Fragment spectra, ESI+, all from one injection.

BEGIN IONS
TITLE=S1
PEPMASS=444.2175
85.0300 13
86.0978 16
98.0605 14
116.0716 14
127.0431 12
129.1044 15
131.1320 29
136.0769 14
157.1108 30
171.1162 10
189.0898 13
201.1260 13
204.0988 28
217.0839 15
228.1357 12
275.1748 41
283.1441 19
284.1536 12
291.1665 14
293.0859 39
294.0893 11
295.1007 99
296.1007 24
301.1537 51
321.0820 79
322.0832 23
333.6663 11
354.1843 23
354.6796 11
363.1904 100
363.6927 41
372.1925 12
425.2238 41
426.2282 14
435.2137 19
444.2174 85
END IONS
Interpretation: Fragments with one fitting formula: 129.1044 C6H13N2O+, 116.0716 C5H10NO2+, 86.0978 C5H12N+, 85.0300 C4H5O2+. Often a marker: 86.0978 (leucine or isoleucine immonium); isomers are possible. RT = 3.1 min

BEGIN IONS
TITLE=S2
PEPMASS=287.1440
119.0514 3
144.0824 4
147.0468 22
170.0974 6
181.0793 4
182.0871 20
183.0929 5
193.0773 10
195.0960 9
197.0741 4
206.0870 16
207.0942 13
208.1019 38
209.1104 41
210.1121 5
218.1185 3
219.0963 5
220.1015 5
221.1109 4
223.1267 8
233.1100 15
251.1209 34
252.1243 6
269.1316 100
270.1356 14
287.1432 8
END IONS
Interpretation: Reads as calcium adduct ion (CaC15H23N2O+). RT = 3.1 min

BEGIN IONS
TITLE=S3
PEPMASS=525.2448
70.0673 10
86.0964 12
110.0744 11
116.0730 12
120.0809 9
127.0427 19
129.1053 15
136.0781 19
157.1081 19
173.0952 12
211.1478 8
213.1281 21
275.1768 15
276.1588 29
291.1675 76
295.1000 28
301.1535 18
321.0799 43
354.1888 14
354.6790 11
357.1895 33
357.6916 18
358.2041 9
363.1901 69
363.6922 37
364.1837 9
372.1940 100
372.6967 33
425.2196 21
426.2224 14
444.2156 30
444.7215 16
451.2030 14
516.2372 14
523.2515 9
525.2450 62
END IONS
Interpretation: Precursor loses C6H10O5 to 363.1901. Fragments with one fitting formula: 116.0730 C5H10NO2+, 86.0964 C5H12N+. RT = 3.2 min

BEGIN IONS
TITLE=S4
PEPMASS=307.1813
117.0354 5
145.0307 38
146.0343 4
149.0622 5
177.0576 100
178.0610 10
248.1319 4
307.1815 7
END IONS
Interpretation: [M+H]+ of C15H22N4O3; best candidate, uncertain: Feruloyl agmatine, COc1cc(C=CC(=O)NCCCCNC(=N)N)ccc1O. Likely class: Cinnamic acids and derivatives. RT = 3.2 min.
Chance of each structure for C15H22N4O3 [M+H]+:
- Feruloyl agmatine, COc1cc(C=CC(=O)NCCCCNC(=N)N)ccc1O (0.55)
- other (0.45)

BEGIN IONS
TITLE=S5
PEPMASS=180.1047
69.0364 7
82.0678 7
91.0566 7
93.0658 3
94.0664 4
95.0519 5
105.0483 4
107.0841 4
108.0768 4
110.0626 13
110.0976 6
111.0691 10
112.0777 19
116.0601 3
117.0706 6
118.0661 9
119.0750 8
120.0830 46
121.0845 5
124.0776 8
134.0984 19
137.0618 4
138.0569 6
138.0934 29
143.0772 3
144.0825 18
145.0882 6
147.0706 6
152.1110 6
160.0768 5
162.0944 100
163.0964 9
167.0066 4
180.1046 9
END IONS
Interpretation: Precursor loses H2O to 162.0944, C2H2O to 138.0934, CH2O2 to 134.0984, C2H4O2 to 120.0830. C10H14NO2+; most likely C10H13NO2 as [M+H]+. No structure assigned. RT = 3.2 min

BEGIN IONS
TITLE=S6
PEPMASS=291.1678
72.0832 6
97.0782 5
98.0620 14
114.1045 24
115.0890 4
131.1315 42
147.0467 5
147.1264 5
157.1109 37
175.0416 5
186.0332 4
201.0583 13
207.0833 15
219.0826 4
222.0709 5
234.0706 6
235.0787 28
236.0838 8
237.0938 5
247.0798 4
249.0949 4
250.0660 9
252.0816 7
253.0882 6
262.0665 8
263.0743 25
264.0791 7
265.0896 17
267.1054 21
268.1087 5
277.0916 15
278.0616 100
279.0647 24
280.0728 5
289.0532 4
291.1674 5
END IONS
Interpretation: Fragments with one fitting formula: 147.1264 C5H15N4O+, 131.1315 C5H15N4+, 98.0620 C5H8NO+. RT = 3.3 min

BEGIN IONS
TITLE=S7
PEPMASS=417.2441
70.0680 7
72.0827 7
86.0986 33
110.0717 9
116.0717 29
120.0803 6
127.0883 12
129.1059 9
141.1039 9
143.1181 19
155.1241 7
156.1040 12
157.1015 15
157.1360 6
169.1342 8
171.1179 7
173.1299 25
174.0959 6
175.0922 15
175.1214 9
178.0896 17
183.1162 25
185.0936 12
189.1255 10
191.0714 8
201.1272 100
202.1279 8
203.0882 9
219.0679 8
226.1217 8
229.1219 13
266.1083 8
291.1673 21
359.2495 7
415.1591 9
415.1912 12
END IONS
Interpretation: Fragments with one fitting formula: 157.1360 C8H17N2O+, 116.0717 C5H10NO2+, 72.0827 C4H10N+. RT = 3.3 min

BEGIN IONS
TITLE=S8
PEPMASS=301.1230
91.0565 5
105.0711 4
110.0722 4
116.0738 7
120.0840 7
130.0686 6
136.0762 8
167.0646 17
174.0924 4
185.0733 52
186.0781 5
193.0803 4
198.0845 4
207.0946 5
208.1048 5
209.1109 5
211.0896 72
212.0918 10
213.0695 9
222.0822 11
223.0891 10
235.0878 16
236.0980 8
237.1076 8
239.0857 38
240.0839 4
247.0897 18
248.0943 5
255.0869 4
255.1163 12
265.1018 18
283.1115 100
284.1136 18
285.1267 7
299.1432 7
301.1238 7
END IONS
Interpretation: Precursor loses H2O to 283.1115, 2 H2O to 265.1018, CH2O2 to 255.1163, 3 H2O to 247.0897. [M+H]+ of C16H16N2O4; best candidate, uncertain: 3,4,5-trihydroxy-1-(9H-pyrido[3,4-b]indol-1-yl)pentan-1-one, O=C(CC(O)C(O)CO)c1nccc2c1[nH]c1ccccc12. Likely class: Harmala alkaloids. RT = 3.3 min.
Chance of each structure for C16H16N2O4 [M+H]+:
- 3,4,5-trihydroxy-1-(9H-pyrido[3,4-b]indol-1-yl)pentan-1-one, O=C(CC(O)C(O)CO)c1nccc2c1[nH]c1ccccc12 (0.51)
- other (0.49)

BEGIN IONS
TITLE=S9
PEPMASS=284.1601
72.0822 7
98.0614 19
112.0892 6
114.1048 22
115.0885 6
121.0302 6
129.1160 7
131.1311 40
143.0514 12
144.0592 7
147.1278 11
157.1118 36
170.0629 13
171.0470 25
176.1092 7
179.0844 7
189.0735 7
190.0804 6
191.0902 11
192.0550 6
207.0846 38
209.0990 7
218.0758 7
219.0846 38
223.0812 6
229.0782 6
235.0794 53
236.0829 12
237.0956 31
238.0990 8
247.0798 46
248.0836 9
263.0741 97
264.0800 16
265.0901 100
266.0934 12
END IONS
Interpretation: Fragments with one fitting formula: 131.1311 C5H15N4+, 115.0885 C5H11N2O+, 72.0822 C4H10N+. RT = 3.3 min

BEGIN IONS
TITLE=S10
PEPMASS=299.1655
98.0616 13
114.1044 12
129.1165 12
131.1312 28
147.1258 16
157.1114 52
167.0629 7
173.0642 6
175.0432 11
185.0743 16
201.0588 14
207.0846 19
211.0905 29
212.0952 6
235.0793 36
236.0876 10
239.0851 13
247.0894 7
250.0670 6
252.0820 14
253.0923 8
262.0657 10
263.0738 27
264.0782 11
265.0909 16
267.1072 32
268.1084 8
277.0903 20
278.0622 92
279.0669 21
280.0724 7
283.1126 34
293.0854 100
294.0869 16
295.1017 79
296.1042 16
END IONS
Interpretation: Fragments with one fitting formula: 147.1258 C5H15N4O+, 131.1312 C5H15N4+. RT = 3.3 min

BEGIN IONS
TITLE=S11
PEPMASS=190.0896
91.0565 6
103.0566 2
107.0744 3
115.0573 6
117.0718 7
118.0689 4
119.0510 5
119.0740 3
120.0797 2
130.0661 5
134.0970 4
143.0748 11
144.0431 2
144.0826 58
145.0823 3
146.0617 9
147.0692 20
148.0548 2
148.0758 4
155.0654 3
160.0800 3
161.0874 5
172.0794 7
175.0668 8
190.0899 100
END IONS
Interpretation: Precursor loses H2O to 172.0794, C2H5NO2 to 115.0573. Fragments with one fitting formula: 144.0826 C10H10N+. RT = 3.4 min

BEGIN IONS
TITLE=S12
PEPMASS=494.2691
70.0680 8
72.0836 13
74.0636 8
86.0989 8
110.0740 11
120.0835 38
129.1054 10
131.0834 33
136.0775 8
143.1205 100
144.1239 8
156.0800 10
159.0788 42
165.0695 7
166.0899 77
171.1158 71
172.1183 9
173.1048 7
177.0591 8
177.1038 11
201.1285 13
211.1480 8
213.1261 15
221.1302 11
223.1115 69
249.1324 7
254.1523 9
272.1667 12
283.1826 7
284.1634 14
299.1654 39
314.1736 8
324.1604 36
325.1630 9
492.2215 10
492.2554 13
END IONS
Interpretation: Best ion formula, uncertain: C23H36N5O7+. A better scan would help confirm this. RT = 3.4 min

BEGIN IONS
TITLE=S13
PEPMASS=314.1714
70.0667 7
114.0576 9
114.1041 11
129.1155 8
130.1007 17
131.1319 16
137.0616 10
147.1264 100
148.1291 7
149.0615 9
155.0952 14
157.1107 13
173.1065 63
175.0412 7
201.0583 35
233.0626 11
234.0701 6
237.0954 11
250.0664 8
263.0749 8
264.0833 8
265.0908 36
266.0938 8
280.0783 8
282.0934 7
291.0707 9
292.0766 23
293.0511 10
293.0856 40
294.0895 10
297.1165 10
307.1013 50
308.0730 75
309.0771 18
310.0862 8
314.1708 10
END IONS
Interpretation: Fragments with one fitting formula: 147.1264 C5H15N4O+, 70.0667 C4H8N+. RT = 3.4 min

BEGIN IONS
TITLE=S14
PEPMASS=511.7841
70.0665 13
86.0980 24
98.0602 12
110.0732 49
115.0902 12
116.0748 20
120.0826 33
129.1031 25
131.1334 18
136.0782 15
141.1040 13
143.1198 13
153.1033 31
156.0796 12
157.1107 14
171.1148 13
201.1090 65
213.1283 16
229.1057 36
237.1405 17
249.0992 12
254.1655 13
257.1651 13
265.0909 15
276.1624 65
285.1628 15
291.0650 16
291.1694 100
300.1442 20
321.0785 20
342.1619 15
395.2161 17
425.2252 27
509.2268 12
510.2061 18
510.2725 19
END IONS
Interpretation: Fragments with one fitting formula: 120.0826 C8H10N+, 86.0980 C5H12N+, 70.0665 C4H8N+. Often a marker: 120.0826 (phenylalanine immonium), 86.0980 (leucine or isoleucine immonium); isomers are possible. RT = 3.5 min

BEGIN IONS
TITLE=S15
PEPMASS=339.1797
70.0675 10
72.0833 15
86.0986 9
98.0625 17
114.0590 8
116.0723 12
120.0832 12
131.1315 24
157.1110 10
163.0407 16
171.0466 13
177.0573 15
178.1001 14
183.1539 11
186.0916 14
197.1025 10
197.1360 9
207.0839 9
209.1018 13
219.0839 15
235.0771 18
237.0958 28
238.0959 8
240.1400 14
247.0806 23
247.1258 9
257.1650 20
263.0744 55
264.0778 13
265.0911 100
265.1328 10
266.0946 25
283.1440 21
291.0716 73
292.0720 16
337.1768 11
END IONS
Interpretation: Fragments with one fitting formula: 131.1315 C5H15N4+, 116.0723 C5H10NO2+. RT = 3.5 min

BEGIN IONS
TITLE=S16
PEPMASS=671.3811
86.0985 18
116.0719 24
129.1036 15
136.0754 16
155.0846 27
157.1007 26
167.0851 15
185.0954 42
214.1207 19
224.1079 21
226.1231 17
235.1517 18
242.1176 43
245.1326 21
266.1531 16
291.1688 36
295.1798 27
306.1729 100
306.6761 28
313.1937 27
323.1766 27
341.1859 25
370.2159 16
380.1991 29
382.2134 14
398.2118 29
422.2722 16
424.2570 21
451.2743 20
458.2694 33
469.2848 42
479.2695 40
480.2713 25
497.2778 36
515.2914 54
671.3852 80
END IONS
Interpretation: Fragments with one fitting formula: 116.0719 C5H10NO2+, 86.0985 C5H12N+. Often a marker: 86.0985 (leucine or isoleucine immonium); isomers are possible. RT = 3.6 min

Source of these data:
Source given for the study: food fermentation metagenome
Instrument: maXis
Study design: Untargeted LC-MS/MS metabolomics of commercial and homemade fermented beverages and related liquid foods (beer, wine, kombucha, spirits, kefir and others) from the Global FoodOmics project. Samples differ by product type and there is no experimental intervention.
Preparation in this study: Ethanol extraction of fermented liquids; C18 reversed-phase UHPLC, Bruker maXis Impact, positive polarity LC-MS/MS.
Sample: extract: ethanol; material: Beer; method: C18 RP-UHPLC, positive mode, maXis Impact; food ontology: complex; setting: beverage
Study: GFOP - Food - Plate3 fermentedLQ
